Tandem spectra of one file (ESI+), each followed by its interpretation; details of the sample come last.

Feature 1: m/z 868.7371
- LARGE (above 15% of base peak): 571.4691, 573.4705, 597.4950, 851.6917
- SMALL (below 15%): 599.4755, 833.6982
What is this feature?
Ion formula C55H98NO6+; adduct and structure open. A better scan would help confirm this. RT 26.3 min.

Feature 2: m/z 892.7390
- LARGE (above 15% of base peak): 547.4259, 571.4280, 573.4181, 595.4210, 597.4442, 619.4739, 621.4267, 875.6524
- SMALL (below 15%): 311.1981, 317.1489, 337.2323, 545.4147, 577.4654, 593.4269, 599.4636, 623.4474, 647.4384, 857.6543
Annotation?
Best ion formula, uncertain: C57H98NO6+. Likely class: Glycerolipids. (p = 0.85). RT 26.3 min.
Peak assignments: 619.4739 = C41H63O4+; 595.4210 = C37H57NO5+•; 573.4181 = C35H57O6+; 547.4259 = C33H57NO5+•

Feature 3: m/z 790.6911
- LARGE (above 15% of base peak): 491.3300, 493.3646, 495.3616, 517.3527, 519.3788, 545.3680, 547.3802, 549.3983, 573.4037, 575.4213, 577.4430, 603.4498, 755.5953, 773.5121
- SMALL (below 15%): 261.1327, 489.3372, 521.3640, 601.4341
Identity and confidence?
Best ion formula, uncertain: C49H92NO6+. A better scan would help confirm this. Some main peaks are unassigned, so the spectrum may be mixed. RT 26.3 min.

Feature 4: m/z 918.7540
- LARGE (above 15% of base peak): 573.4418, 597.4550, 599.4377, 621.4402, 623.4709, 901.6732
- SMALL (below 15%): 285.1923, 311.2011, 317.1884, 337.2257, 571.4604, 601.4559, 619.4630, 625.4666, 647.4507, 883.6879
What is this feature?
Best ion formula, uncertain: C59H100NO6+. RT 26.3 min.

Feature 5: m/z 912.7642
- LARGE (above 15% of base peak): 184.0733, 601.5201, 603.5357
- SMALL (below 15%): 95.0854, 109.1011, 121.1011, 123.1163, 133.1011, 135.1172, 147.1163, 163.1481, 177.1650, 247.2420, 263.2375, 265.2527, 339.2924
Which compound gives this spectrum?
Best ion formula, uncertain: C57H102NO7+. RT 26.4 min.
Peak assignments: 603.5357 = C39H71O4+; 601.5201 = C39H69O4+; 265.2527 = C18H33O+; 263.2375 = C18H31O+; 247.2420 = C18H31+; 184.0733 = C9H12O4+•; 135.1172 = C10H15+; 121.1011 = C9H13+; 109.1011 = C8H13+; 95.0854 = C7H11+

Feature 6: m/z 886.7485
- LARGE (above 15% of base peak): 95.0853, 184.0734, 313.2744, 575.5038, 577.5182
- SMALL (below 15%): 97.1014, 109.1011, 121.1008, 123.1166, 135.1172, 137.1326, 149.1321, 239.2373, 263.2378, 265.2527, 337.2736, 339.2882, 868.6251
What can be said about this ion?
Small ions: 135.1172 C10H15+, 123.1166 C9H15+, 109.1011 C8H13+, 95.0853 C7H11+. RT 26.4 min.

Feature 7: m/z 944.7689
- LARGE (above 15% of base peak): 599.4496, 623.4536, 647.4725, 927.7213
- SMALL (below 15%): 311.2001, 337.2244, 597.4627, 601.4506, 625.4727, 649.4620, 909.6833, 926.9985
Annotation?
Best ion formula, uncertain: C61H102NO6+. RT 26.4 min.

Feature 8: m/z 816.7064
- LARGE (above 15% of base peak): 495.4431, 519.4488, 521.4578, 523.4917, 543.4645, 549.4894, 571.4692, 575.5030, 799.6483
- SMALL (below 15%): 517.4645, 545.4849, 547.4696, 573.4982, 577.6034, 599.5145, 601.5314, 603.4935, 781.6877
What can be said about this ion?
Ion formula C51H94NO6+; adduct and structure open. (p = 0.96). RT 26.5 min.
Peak assignments: 575.5030 = C37H67O4+; 549.4894 = C35H65O4+; 547.4696 = C35H63O4+; 521.4578 = C33H61O4+

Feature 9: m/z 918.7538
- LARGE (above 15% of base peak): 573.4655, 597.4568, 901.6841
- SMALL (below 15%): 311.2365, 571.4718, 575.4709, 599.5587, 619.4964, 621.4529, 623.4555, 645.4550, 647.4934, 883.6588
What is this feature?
Ion C59H100NO6+, likely [M+NH4]+ of C59H96O6; structure open. Likely class: Glycerolipids. (p = 0.93). RT 26.5 min.
Peak assignments: 647.4934 = C42H65NO4+•; 623.4555 = C39H61NO5+•; 621.4529 = C40H61O5+; 599.5587 = C37H75O5+; 573.4655 = C40H61O2+; 571.4718 = C37H63O4+; 311.2365 = C22H31O+

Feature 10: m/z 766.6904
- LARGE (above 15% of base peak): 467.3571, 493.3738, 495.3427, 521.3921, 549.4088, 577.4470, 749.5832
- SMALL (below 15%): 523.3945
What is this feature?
Ion formula C47H92NO6+; adduct and structure open. A better scan would help confirm this. Some main peaks are unassigned, so the spectrum may be mixed. RT 26.5 min.

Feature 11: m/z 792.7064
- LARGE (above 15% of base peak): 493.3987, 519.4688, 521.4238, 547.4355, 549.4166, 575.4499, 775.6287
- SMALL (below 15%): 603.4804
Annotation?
Best ion formula, uncertain: C49H94NO6+. Some main peaks are unassigned, so the spectrum may be mixed. RT 26.5 min.

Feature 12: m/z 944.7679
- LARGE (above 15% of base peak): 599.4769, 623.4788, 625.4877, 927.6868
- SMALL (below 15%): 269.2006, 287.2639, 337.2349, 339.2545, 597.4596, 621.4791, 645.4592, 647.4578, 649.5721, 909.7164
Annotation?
Ion formula C61H102NO6+; adduct and structure open. A better scan would help confirm this. Some main peaks are unassigned, so the spectrum may be mixed. RT 26.6 min.

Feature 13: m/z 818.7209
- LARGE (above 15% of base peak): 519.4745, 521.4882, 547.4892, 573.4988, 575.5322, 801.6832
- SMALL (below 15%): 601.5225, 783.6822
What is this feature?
Best ion formula, uncertain: C51H96NO6+. RT 26.6 min.

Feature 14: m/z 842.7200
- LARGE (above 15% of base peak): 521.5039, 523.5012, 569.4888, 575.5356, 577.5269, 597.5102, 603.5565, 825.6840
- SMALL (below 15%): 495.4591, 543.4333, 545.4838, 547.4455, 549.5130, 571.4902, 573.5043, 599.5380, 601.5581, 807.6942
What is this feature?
Best ion formula, uncertain: C53H96NO6+. RT 26.7 min.

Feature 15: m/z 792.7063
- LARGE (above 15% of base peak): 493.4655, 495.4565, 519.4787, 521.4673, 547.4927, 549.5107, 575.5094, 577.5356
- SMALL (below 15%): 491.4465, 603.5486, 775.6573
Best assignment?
Ion formula C49H94NO6+; adduct and structure open. RT 26.7 min.

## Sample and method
Mass spectrometer: LTQ Velos ETD
Method: LC-MS/MS lipidomics positive mode
Run type: pooled QC
Data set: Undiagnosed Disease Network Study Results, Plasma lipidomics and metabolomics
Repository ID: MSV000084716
